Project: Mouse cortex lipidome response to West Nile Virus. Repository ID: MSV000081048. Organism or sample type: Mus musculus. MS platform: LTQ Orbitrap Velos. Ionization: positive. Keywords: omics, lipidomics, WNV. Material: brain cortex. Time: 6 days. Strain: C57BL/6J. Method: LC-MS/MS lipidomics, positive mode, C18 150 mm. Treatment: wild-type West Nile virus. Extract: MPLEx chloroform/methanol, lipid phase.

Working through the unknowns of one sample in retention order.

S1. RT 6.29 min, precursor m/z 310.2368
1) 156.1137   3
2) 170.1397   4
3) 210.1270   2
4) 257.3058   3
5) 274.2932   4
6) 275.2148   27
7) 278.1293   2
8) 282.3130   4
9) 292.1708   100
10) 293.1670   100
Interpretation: The ion is C18H32NO3+. A better scan would help confirm this. Much of the strong signal is not assigned to this ion.

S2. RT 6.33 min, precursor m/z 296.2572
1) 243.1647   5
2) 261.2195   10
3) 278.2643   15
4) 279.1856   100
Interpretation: The ion is C18H34NO2+. A better scan would help confirm this. Much of the strong signal is not assigned to this ion.

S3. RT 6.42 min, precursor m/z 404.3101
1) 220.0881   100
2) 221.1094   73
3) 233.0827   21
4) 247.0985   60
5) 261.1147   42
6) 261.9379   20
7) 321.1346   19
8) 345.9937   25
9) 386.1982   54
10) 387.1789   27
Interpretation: Unknown.
